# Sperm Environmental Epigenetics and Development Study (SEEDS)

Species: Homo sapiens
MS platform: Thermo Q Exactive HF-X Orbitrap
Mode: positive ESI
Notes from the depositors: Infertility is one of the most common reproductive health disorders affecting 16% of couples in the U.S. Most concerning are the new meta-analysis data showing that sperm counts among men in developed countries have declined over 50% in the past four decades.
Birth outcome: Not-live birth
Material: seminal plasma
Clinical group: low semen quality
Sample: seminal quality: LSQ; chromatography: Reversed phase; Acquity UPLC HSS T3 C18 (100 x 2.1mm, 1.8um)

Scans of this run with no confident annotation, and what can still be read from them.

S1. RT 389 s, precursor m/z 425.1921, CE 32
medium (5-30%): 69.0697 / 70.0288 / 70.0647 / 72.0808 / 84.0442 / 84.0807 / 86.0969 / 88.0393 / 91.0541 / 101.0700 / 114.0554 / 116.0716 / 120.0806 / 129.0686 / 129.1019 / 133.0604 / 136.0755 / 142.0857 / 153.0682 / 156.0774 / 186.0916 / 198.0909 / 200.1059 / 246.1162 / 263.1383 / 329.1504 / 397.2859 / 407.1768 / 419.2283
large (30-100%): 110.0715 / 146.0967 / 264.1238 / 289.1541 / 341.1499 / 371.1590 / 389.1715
Tentative composition C20H29N2O8+. The spectrum may be mixed.
Fragment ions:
389.1715: C20H25N2O6+ loss of 2 H2O
371.1590: C17H25NO8+•
341.1499: C19H21N2O4+ loss of CH8O4
329.1504: C18H21N2O4+ loss of C2H8O4
289.1541: C16H21N2O3+ loss of C4H8O5
264.1238: C14H18NO4+ loss of C6H11NO4
263.1383: C14H19N2O3+ loss of C6H10O5
246.1162: C17H14N2+•
198.0909: C13H12NO+
186.0916: C12H12NO+
146.0967: C10H12N+
142.0857: C7H12NO2+
136.0755: C8H10NO+
133.0604: C4H9N2O3+
129.1019: C6H13N2O+
120.0806: C8H10N+
116.0716: C5H10NO2+
114.0554: C5H8NO2+
91.0541: C7H7+
88.0393: C3H6NO2+
86.0969: C5H12N+
84.0807: C5H10N+
84.0442: C4H6NO+
72.0808: C4H10N+
70.0647: C4H8N+
70.0288: C3H4NO+
69.0697: C5H9+

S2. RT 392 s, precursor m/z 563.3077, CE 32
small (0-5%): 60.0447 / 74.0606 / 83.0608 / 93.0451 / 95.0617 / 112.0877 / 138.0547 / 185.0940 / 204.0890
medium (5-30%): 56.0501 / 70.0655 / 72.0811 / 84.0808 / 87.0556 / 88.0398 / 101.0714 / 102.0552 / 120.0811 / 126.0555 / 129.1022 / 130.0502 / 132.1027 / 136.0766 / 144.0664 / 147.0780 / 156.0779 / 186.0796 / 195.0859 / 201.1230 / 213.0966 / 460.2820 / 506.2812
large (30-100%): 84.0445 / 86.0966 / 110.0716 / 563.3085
Tentative composition C28H43N4O8+. This ion alone may not settle the call. The spectrum may be mixed.
Fragment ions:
563.3085: precursor
460.2820: C25H38N3O5+ loss of C3H5NO3
213.0966: C7H17O7+
201.1230: C9H17N2O3+
195.0859: C7H15O6+
144.0664: C6H10NO3+
136.0766: C8H10NO+
132.1027: C6H14NO2+
130.0502: C5H8NO3+
129.1022: C6H13N2O+
126.0555: C6H8NO2+
120.0811: C8H10N+
112.0877: C5H10N3+
110.0716: C5H8N3+
102.0552: C4H8NO2+
101.0714: C4H9N2O+
88.0398: C3H6NO2+
87.0556: C3H7N2O+
86.0966: C5H12N+
84.0808: C5H10N+
84.0445: C4H6NO+
83.0608: C4H7N2+
74.0606: C3H8NO+
72.0811: C4H10N+
70.0655: C4H8N+
60.0447: C2H6NO+
56.0501: C3H6N+

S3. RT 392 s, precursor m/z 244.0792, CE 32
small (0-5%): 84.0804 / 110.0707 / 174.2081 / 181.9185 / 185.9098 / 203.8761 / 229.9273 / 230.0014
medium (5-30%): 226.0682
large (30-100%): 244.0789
Tentatively N-acetylglucosamine, CC(=O)NC1C(O)OC(CO)C(O)C1O or a related isomer (C8H15NO6, [M+Na]+). Likely class: Organooxygen compounds.
Structure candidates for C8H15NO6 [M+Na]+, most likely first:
N-Acetyl-D-Mannosamine, CC(=O)NC(C=O)C(O)C(O)C(O)CO (14%)
N-acetylglucosamine, CC(=O)NC1C(O)OC(CO)C(O)C1O (6%)
something else (80%)
Fragment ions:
244.0789: precursor
226.0682: C8H13NNaO5+ loss of H2O
84.0804: C5H10N+ loss of C3H5NaO6

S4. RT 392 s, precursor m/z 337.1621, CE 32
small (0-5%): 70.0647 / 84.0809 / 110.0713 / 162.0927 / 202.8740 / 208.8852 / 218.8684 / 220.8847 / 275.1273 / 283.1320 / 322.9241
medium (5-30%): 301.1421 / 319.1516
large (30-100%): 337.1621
Likely formula C16H26O6 ([M+Na]+, ion C16H26NaO6+).
Fragment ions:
337.1621: precursor
319.1516: C16H24NaO5+ loss of H2O

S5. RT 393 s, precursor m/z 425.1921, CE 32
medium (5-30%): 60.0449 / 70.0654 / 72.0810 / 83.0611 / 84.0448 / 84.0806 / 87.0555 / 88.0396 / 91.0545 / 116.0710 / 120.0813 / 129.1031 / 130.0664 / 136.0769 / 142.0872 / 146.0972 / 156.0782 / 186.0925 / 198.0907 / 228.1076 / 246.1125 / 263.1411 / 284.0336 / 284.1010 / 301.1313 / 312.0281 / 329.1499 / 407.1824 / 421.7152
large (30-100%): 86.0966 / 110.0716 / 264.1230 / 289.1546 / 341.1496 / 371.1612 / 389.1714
Tentative composition C20H29N2O8+.
Fragment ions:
407.1824: C20H27N2O7+ loss of H2O
389.1714: C20H25N2O6+ loss of 2 H2O
371.1612: C20H23N2O5+ loss of 3 H2O
341.1496: C19H21N2O4+ loss of CH8O4
329.1499: C18H21N2O4+ loss of C2H8O4
301.1313: C17H19NO4+•
289.1546: C16H21N2O3+ loss of C4H8O5
264.1230: C14H18NO4+ loss of C6H11NO4
246.1125: C14H16NO3+ loss of C6H13NO5
228.1076: C7H18NO7+ loss of C13H11NO
198.0907: C13H12NO+
146.0972: C10H12N+
142.0872: C7H12NO2+
129.1031: C6H13N2O+
120.0813: C8H10N+
116.0710: C5H10NO2+
91.0545: C7H7+
88.0396: C3H6NO2+
87.0555: C3H7N2O+
86.0966: C5H12N+
84.0806: C5H10N+
84.0448: C4H6NO+
83.0611: C4H7N2+
72.0810: C4H10N+
70.0654: C4H8N+
60.0449: C2H6NO+

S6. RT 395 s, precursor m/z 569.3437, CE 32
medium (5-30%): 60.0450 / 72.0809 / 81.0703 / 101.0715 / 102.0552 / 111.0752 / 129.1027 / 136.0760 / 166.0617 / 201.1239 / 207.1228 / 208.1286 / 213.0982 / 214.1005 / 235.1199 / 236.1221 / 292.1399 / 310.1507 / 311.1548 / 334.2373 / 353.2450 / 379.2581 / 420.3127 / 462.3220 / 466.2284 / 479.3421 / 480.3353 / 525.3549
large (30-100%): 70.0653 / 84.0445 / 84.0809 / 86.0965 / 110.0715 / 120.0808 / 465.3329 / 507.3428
Fragments with one fitting formula: 136.0760 C8H10NO+, 129.1027 C6H13N2O+, 120.0808 C8H10N+, 110.0715 C5H8N3+, 102.0552 C4H8NO2+, 101.0715 C4H9N2O+, 86.0965 C5H12N+, 84.0809 C5H10N+, 84.0445 C4H6NO+, 81.0703 C6H9+, 72.0809 C4H10N+, 70.0653 C4H8N+, 60.0450 C2H6NO+. No confident formula. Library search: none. The spectrum may be mixed.

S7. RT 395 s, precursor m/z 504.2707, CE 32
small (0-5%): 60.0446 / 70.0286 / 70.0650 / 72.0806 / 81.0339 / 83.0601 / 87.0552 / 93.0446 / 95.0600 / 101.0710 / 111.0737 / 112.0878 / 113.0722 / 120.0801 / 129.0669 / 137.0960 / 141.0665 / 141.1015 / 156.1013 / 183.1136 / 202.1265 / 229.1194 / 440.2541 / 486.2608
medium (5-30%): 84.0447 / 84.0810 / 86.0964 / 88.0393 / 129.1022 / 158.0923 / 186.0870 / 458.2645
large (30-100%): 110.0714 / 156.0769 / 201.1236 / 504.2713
Tentative formulas, best first: C26H38N3O7+, score 0.84. Top candidate: [M+H]+ of C26H37N3O7. If C26H38N3O7+: fragment formulas: 486.2608 C26H36N3O6+, 458.2645 C25H36N3O5+, 201.1236 C9H17N2O3+, 186.0870 C7H12N3O3+, 183.1136 C9H15N2O2+, 158.0923 C6H12N3O2+, 156.0769 C6H10N3O2+, 141.1015 C7H13N2O+, 137.0960 C9H13O+, 129.1022 C6H13N2O+, 110.0714 C5H8N3+, 95.0600 C5H7N2+, 88.0393 C3H6NO2+, 87.0552 C3H7N2O+, 86.0964 C5H12N+, 84.0810 C5H10N+, 84.0447 C4H6NO+, 83.0601 C4H7N2+, 72.0806 C4H10N+. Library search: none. The spectrum may be mixed.

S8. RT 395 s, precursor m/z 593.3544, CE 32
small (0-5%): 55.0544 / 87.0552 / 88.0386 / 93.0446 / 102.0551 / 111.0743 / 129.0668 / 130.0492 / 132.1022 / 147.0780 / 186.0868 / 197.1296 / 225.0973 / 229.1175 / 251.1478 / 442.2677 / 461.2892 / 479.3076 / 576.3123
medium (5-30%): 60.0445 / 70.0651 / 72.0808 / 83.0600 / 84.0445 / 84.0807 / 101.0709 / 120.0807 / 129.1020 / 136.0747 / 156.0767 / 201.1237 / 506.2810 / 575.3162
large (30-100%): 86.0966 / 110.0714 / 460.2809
Fragments with one fitting formula: 156.0767 C6H10N3O2+, 129.1020 C6H13N2O+, 120.0807 C8H10N+, 110.0714 C5H8N3+, 101.0709 C4H9N2O+, 86.0966 C5H12N+, 84.0807 C5H10N+, 84.0445 C4H6NO+, 83.0600 C4H7N2+, 72.0808 C4H10N+, 70.0651 C4H8N+, 60.0445 C2H6NO+. Tentative formulas, best first: C30H49N4O8+, score 0.50. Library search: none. The spectrum may be mixed.

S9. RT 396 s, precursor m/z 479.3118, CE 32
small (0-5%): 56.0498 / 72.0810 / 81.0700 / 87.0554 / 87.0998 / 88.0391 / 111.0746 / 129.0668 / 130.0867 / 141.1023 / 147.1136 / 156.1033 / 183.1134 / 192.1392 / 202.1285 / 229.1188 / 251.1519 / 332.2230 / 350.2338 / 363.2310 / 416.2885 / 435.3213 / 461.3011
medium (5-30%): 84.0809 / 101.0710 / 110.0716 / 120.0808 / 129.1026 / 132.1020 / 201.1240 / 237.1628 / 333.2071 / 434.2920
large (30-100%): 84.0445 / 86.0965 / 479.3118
Ion formula C26H43N2O6+; adduct and structure open. A better scan would help confirm this. The spectrum may be mixed.
Fragment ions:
479.3118: precursor
461.3011: C26H41N2O5+ loss of H2O
435.3213: C25H43N2O4+ loss of CO2
434.2920: C25H40NO5+ loss of CH3NO
363.2310: C25H31O2+ loss of CH12N2O4
350.2338: C20H32NO4+ loss of C6H11NO2
333.2071: C20H29O4+ loss of C6H14N2O2
332.2230: C20H30NO3+ loss of C6H13NO3
229.1188: C10H17N2O4+
201.1240: C9H17N2O3+
192.1392: C12H18NO+
183.1134: C9H15N2O2+
147.1136: C6H15N2O2+
141.1023: C7H13N2O+
132.1020: C6H14NO2+
130.0867: C6H12NO2+
129.1026: C6H13N2O+
129.0668: C5H9N2O2+
120.0808: C8H10N+
101.0710: C4H9N2O+
88.0391: C3H6NO2+
87.0554: C3H7N2O+
86.0965: C5H12N+
84.0809: C5H10N+
84.0445: C4H6NO+
81.0700: C6H9+
72.0810: C4H10N+
56.0498: C3H6N+

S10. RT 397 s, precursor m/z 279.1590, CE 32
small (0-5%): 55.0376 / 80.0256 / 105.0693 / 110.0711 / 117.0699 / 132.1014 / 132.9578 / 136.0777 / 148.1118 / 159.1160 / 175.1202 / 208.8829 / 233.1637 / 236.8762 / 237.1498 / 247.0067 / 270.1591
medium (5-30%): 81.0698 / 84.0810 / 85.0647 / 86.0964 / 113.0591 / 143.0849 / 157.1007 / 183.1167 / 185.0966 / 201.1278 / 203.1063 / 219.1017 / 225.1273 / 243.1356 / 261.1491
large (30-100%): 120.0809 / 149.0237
Fragments with one fitting formula: 157.1007 C12H13+, 120.0809 C8H10N+, 86.0964 C5H12N+, 85.0647 C5H9O+, 84.0810 C5H10N+, 81.0698 C6H9+. No confident formula. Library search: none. The spectrum may be mixed.

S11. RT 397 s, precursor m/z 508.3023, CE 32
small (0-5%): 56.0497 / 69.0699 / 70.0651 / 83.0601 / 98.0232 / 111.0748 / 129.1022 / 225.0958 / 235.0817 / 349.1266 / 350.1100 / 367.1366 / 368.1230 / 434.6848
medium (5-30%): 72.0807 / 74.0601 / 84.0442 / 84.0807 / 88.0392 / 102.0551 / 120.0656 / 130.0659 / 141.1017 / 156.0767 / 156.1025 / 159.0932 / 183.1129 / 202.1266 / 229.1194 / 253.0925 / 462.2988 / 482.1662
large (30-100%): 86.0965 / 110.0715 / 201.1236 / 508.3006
Fragments with one fitting formula: 156.1025 C8H14NO2+, 156.0767 C6H10N3O2+, 120.0656 C4H10NO3+, 110.0715 C5H8N3+, 102.0551 C4H8NO2+, 88.0392 C3H6NO2+, 86.0965 C5H12N+, 84.0807 C5H10N+, 84.0442 C4H6NO+, 74.0601 C3H8NO+, 72.0807 C4H10N+. No confident formula. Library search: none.

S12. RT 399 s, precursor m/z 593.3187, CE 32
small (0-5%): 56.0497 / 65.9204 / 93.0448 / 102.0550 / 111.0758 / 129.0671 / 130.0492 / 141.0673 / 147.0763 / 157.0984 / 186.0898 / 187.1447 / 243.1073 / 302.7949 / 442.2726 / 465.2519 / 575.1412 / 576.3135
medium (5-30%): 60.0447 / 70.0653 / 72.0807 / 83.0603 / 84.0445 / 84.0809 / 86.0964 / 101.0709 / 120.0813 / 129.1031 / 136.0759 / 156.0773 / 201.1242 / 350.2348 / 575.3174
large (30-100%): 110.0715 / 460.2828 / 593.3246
Fragments with one fitting formula: 156.0773 C6H10N3O2+, 136.0759 C8H10NO+, 120.0813 C8H10N+, 110.0715 C5H8N3+, 101.0709 C4H9N2O+, 86.0964 C5H12N+, 84.0809 C5H10N+, 84.0445 C4H6NO+, 83.0603 C4H7N2+, 72.0807 C4H10N+, 70.0653 C4H8N+, 60.0447 C2H6NO+. Tentative formulas, best first: C29H45N4O9+, score 0.14. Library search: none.

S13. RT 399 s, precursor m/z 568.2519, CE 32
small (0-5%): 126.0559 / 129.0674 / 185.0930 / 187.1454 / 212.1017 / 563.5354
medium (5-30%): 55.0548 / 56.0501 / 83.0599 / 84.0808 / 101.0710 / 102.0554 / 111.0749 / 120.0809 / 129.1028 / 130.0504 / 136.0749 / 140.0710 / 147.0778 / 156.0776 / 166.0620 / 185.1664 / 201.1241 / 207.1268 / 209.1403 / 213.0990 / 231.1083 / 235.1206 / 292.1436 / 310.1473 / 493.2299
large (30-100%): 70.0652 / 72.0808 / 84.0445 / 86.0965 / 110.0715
Likely formula C27H33N7O7 ([M+H]+, ion C27H34N7O7+). A better scan would help confirm this. The spectrum may be mixed.
Structure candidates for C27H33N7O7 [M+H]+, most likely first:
O=C(O)CNC(=O)C(Cc1cnc[nH]1)NC(=O)C1CCCN1C(=O)C(Cc1ccccc1)NC(=O)C1CCC(=O)N1 (in silico) (20%)
something else (80%)
Fragment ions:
310.1473: C8H20N7O6+
235.1206: C13H17NO3+•
231.1083: C8H15N4O4+
213.0990: C8H13N4O3+
209.1403: C10H17N4O+
201.1241: C9H17N2O3+
185.0930: C8H13N2O3+
166.0620: C7H8N3O2+
156.0776: C6H10N3O2+
140.0710: C7H10NO2+
136.0749: C8H10NO+
130.0504: C5H8NO3+
129.1028: C6H13N2O+
126.0559: C6H8NO2+
120.0809: C8H10N+
110.0715: C5H8N3+
102.0554: C4H8NO2+
101.0710: C4H9N2O+
86.0965: C5H12N+
84.0808: C5H10N+
84.0445: C4H6NO+
83.0599: C4H7N2+
72.0808: C4H10N+
70.0652: C4H8N+
56.0501: C3H6N+
55.0548: C4H7+

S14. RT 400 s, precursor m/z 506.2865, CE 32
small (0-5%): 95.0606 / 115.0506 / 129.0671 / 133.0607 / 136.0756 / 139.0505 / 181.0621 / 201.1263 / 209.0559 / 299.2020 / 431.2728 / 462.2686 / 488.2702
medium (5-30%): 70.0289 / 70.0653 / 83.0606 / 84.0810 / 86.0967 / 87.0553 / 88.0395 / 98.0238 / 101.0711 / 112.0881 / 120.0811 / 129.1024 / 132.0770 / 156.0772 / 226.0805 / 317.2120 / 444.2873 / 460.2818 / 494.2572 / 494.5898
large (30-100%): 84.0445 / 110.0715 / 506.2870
Tentative composition C26H40N3O7+. The spectrum may be mixed.
Fragment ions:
506.2870: precursor
460.2818: C25H38N3O5+ loss of CH2O2
444.2873: C25H38N3O4+ loss of CH2O3
317.2120: C20H29O3+ loss of C6H11N3O4
209.0559: C9H9N2O4+
156.0772: C6H10N3O2+
139.0505: C6H7N2O2+
136.0756: C8H10NO+
133.0607: C4H9N2O3+
132.0770: C4H10N3O2+
129.1024: C6H13N2O+
120.0811: C8H10N+
115.0506: C4H7N2O2+
110.0715: C5H8N3+
101.0711: C4H9N2O+
98.0238: C4H4NO2+
95.0606: C5H7N2+
88.0395: C3H6NO2+
87.0553: C3H7N2O+
86.0967: C5H12N+
84.0810: C5H10N+
84.0445: C4H6NO+
83.0606: C4H7N2+
70.0653: C4H8N+
70.0289: C3H4NO+

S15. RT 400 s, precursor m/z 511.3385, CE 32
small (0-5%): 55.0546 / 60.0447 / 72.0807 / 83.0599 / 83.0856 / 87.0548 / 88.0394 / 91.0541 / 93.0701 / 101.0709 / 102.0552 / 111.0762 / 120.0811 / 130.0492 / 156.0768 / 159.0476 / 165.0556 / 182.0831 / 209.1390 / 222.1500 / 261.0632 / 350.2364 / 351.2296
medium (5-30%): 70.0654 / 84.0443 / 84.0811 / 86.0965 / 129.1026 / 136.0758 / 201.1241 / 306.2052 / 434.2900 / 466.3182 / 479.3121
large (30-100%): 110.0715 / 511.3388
Mass differences fit CH4O to 479.3121, CH3NO to 466.3182. Fragments with one fitting formula: 156.0768 C6H10N3O2+, 136.0758 C8H10NO+, 129.1026 C6H13N2O+, 120.0811 C8H10N+, 110.0715 C5H8N3+, 102.0552 C4H8NO2+, 101.0709 C4H9N2O+, 93.0701 C7H9+, 91.0541 C7H7+, 88.0394 C3H6NO2+, 86.0965 C5H12N+, 84.0811 C5H10N+, 84.0443 C4H6NO+, 83.0856 C6H11+, 83.0599 C4H7N2+, 72.0807 C4H10N+, 70.0654 C4H8N+, 60.0447 C2H6NO+, 55.0546 C4H7+. No confident formula. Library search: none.

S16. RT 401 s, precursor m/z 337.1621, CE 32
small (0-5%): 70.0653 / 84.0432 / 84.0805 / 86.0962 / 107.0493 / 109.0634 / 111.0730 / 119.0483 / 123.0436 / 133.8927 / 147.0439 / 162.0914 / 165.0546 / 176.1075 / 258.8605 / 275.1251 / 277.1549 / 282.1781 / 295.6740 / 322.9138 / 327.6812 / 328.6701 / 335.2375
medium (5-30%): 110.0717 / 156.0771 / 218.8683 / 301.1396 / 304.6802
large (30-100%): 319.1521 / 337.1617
Mass differences fit H2O to 319.1521. Tentative formulas, best first: C14H21N6O4+, score 0.84. Top candidate: [M+H]+ of C14H20N6O4. If C14H21N6O4+: main product ions: 319.1521 C14H19N6O3+, 275.1251 C12H15N6O2+, 176.1075 C11H14NO+, 165.0546 C9H9O3+, 162.0914 C10H12NO+, 156.0771 C6H10N3O2+, 147.0439 C9H7O2+, 123.0436 C7H7O2+, 110.0717 C5H8N3+, 107.0493 C7H7O+, 86.0962 C5H12N+, 84.0805 C5H10N+, 70.0653 C4H8N+. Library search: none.
